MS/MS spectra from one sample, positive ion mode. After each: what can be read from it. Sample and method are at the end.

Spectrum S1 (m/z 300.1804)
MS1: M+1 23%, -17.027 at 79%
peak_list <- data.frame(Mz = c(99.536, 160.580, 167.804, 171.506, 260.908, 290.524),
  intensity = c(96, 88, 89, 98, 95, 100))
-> Tentative composition C15H26NO5+. This ion alone may not settle the call. Much of the strong signal is not assigned to this ion. RT = 5.6 min Collision energy 30.

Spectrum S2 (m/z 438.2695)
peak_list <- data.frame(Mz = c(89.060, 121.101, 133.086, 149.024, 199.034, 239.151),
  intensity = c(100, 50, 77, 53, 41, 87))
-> Tentative composition C20H40NO9+. The call may need more than this one scan. The spectrum may be mixed. RT = 5.6 min Collision energy 30.
Peaks: m/z 239.151 C13H21NO3+•; m/z 149.024 C8H5O3+; m/z 133.086 C6H13O3+; m/z 121.101 C9H13+; m/z 89.060 C4H9O2+

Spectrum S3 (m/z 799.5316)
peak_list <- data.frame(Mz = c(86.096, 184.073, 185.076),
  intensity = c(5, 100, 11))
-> Tentative composition C43H77NO10P+. Likely class: Glycerophospholipids. What was isolated is the M+1 isotope of that ion. The spectrum may be mixed. RT = 5.6 min Collision energy 30.

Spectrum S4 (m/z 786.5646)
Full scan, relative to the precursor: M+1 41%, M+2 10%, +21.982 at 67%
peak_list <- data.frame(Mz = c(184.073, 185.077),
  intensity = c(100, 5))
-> Tentative composition C43H81NO9P+. RT = 5.6 min Collision energy 30.
Peaks: m/z 184.073 C5H15NO4P+

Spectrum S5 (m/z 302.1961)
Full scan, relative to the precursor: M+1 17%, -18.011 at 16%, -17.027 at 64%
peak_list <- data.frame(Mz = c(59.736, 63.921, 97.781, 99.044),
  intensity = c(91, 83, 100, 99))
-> Ion formula C15H28NO5+; adduct and structure open. This scan alone may not settle the call. Much of the strong signal is not assigned to this ion. RT = 5.7 min Collision energy 30.

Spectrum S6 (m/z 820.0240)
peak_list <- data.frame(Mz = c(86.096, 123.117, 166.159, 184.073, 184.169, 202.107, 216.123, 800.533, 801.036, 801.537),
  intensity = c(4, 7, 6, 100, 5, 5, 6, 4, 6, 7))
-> Fragments with one fitting formula: 166.159 C11H20N+, 123.117 C9H15+. No formula scored well. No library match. The spectrum may be mixed. RT = 5.7 min Collision energy 30.

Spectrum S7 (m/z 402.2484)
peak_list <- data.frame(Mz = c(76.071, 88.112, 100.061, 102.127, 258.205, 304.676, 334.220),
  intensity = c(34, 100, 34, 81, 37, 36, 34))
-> Tentative composition C20H36NO7+. This scan alone may not settle the call. The spectrum may be mixed. RT = 5.6 min Collision energy 30.
Peaks: m/z 258.205 C14H28NO3+; m/z 102.127 C6H16N+; m/z 88.112 C5H14N+

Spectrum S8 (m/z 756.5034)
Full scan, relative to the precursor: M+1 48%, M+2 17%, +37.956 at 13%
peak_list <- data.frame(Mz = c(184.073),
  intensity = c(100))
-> Ranked ion formulas (unconfirmed): C37H75NO12P+ (score 0.37, explains 80%). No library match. RT = 5.6 min Collision energy 30.

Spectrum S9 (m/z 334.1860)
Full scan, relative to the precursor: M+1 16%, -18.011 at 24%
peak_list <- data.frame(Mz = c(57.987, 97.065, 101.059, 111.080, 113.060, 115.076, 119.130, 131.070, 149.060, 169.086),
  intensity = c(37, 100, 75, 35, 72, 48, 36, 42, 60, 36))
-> Likely formula C15H24O7 ([M+NH4]+, ion C15H28NO7+). RT = 5.7 min Collision energy 30.
Peaks: m/z 169.086 C9H13O3+; m/z 149.060 C9H9O2+; m/z 131.070 C6H11O3+; m/z 115.076 C6H11O2+; m/z 113.060 C6H9O2+; m/z 111.080 C7H11O+; m/z 101.059 C5H9O2+; m/z 97.065 C6H9O+

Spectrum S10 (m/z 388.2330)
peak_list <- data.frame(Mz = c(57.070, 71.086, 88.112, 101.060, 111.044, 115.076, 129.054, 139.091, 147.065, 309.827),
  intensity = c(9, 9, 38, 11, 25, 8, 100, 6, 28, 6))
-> Tentative composition C19H34NO7+. The spectrum may be mixed. RT = 5.6 min Collision energy 30.
Peaks: m/z 147.065 C6H11O4+; m/z 129.054 C6H9O3+; m/z 115.076 C6H11O2+; m/z 111.044 C6H7O2+; m/z 101.060 C5H9O2+; m/z 88.112 C5H14N+; m/z 71.086 C5H11+; m/z 57.070 C4H9+

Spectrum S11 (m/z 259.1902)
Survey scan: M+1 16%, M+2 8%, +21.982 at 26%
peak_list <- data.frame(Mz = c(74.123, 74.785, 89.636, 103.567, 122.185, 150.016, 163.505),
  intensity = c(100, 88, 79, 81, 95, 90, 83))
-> Ion formula C14H27O4+; adduct and structure open. This scan alone may not settle the call. Much of the strong signal is not assigned to this ion. RT = 5.7 min Collision energy 30.

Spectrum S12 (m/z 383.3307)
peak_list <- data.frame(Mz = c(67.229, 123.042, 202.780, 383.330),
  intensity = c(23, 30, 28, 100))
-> Tentative composition C27H43O+. This scan alone may not settle the call. The spectrum may be mixed. RT = 5.6 min Collision energy 30.

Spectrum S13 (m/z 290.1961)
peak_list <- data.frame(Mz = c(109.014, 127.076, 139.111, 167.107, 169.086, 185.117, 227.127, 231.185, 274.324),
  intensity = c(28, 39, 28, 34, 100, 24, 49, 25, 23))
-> Likely formula C14H24O5 ([M+NH4]+, ion C14H28NO5+). The spectrum may be mixed. RT = 5.6 min Collision energy 30.

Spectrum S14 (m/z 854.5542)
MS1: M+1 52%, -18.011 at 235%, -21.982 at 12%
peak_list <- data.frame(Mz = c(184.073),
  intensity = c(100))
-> Tentative composition C46H81NO11P+. RT = 5.6 min Collision energy 30.
Peaks: m/z 184.073 C5H15NO4P+

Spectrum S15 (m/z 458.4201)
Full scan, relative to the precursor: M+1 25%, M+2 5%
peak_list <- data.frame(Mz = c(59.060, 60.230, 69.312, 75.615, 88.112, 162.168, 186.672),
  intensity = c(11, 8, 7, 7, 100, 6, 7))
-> Tentative composition C27H56NO4+. This scan alone may not settle the call. RT = 5.6 min Collision energy 30.
Peaks: m/z 88.112 C5H14N+

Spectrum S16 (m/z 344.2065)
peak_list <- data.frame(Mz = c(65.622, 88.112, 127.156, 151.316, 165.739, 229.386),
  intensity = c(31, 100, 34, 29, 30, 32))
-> Tentative composition C17H30NO6+. This scan alone may not settle the call. Much of the strong signal is not assigned to this ion. The spectrum may be mixed. RT = 5.6 min Collision energy 30.

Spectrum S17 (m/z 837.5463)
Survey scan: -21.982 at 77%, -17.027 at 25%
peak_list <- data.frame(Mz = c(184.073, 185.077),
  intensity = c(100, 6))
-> A weak lead: PC 38:7;O2, C46H78NO10P, [M+H]+. What was isolated is the M+1 isotope of that ion. RT = 5.6 min Collision energy 30.

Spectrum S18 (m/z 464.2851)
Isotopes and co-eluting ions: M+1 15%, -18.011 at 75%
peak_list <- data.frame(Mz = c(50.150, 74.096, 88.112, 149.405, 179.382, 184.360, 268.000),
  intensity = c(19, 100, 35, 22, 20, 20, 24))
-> Tentative composition C22H42NO9+. This ion alone may not settle the call. RT = 5.7 min Collision energy 30.
Peaks: m/z 88.112 C5H14N+; m/z 74.096 C4H12N+

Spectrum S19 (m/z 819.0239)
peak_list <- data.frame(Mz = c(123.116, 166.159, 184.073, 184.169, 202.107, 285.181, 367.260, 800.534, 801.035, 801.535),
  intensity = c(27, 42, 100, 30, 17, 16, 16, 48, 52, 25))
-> Fragments with one fitting formula: 166.159 C11H20N+, 123.116 C9H15+. No formula scored well. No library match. The spectrum may be mixed. RT = 5.6 min Collision energy 30.

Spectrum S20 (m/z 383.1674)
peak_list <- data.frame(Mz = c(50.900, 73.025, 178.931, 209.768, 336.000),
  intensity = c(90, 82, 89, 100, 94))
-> Tentative composition C17H28NaO8+. This ion alone may not settle the call. The spectrum may be mixed. RT = 5.7 min Collision energy 30.

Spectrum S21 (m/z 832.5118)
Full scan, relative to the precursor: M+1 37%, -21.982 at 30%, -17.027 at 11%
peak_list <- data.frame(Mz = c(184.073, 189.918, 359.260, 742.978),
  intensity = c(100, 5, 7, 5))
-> Tentative composition C46H75NO10P+. Likely class: Glycerophospholipids. RT = 5.6 min Collision energy 30.
Peaks: m/z 184.073 C5H15NO4P+

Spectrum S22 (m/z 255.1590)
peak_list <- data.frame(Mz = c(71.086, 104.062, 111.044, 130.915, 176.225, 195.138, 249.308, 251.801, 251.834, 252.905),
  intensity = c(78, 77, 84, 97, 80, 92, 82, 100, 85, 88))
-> Tentative composition C14H23O4+. This scan alone may not settle the call. Much of the strong signal is not assigned to this ion. The spectrum may be mixed. RT = 5.6 min Collision energy 30.

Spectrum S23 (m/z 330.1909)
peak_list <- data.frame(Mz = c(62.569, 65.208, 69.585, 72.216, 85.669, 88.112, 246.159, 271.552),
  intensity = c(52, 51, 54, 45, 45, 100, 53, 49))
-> Tentative composition C16H28NO6+. This scan alone may not settle the call. Much of the strong signal is not assigned to this ion. The spectrum may be mixed. RT = 5.6 min Collision energy 30.

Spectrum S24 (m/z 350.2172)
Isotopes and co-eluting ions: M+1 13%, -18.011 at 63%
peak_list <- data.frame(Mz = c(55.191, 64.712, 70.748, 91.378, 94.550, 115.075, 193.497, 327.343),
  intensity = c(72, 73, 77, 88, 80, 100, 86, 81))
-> Tentative composition C16H32NO7+. This ion alone may not settle the call. Much of the strong signal is not assigned to this ion. RT = 5.6 min Collision energy 30.

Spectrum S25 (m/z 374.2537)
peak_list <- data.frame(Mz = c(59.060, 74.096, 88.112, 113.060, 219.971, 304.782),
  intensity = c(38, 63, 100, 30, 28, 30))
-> Tentative composition C19H36NO6+. This scan alone may not settle the call. The spectrum may be mixed. RT = 5.6 min Collision energy 30.
Peaks: m/z 113.060 C6H9O2+; m/z 88.112 C5H14N+; m/z 74.096 C4H12N+

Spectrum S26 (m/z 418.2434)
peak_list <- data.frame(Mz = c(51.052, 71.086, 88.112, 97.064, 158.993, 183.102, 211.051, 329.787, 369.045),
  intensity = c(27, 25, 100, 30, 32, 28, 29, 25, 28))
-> Fragments with one fitting formula: 97.064 C6H9O+, 88.112 C5H14N+, 71.086 C5H11+. No formula scored well. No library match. The spectrum may be mixed. RT = 5.6 min Collision energy 30.

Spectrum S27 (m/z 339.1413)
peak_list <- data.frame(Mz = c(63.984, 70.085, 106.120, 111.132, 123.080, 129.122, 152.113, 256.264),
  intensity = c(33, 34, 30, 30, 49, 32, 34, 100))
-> Ion formula C15H24NaO7+; adduct and structure open. This ion alone may not settle the call. The spectrum may be mixed. RT = 5.7 min Collision energy 30.

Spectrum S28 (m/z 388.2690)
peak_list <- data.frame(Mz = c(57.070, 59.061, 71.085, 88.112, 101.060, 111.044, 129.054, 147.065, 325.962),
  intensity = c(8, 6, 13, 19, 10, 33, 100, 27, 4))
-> Tentative composition C20H38NO6+. The spectrum may be mixed. RT = 5.6 min Collision energy 30.
Peaks: m/z 147.065 C6H11O4+; m/z 129.054 C6H9O3+; m/z 111.044 C6H7O2+; m/z 101.060 C5H9O2+; m/z 71.085 C5H11+; m/z 57.070 C4H9+

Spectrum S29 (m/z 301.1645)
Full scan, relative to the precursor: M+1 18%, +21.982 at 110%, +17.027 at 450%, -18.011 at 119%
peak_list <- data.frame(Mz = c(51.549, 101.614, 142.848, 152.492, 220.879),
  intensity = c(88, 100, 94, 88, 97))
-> Tentative composition C15H25O6+. This ion alone may not settle the call. Much of the strong signal is not assigned to this ion. RT = 5.6 min Collision energy 30.

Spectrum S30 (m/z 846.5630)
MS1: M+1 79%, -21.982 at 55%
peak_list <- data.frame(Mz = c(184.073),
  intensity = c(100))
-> Tentative composition C46H82NNaO9P+. This ion alone may not settle the call. RT = 5.7 min Collision energy 30.

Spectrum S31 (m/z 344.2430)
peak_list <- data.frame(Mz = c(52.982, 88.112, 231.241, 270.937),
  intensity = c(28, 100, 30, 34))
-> Tentative composition C18H34NO5+. This scan alone may not settle the call. The spectrum may be mixed. RT = 5.6 min Collision energy 30.
Peaks: m/z 88.112 C5H14N+

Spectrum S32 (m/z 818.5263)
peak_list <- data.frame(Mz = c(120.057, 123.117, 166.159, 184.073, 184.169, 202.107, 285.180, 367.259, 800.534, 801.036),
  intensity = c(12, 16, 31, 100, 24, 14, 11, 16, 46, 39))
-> Fragments with one fitting formula: 166.159 C11H20N+, 123.117 C9H15+. No formula scored well. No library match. The spectrum may be mixed. RT = 5.6 min Collision energy 30.

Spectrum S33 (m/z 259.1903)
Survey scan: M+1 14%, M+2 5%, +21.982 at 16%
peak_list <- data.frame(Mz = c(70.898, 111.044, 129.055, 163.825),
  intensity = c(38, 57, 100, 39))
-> Tentatively dibutyladipate, CCCCOC(=O)CCCCC(=O)OCCCC or a related isomer (C14H26O4, [M+H]+). RT = 5.6 min Collision energy 30.
Structure candidates for C14H26O4 [M+H]+, most likely first: dibutyladipate, CCCCOC(=O)CCCCC(=O)OCCCC (0.32); Diisobutyl adipate, CC(C)COC(=O)CCCCC(=O)OCC(C)C (0.06); none of these (0.62)
Peaks: m/z 129.055 C6H9O3+; m/z 111.044 C6H7O2+

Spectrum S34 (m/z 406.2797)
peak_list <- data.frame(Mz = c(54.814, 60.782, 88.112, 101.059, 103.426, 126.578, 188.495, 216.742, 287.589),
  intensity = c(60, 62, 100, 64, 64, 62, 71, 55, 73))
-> Tentative composition C20H40NO7+. This ion alone may not settle the call. Much of the strong signal is not assigned to this ion. The spectrum may be mixed. RT = 5.7 min Collision energy 30.

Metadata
Species: Caenorhabditis elegans
MS platform: Thermo Orbitrap ID-X Tribrid
Sample: method: positive mode lipidomics, C18; medium: NGM plates with OP50, 51 mM NaCl; genotype: wild type; time: day 1 adult; material: whole worms (day 1 adults); chromatography: Reversed phase; Thermo Accucore Vanquish C18+ UHPLC (100 x 2.1mm, 1.5um)
Data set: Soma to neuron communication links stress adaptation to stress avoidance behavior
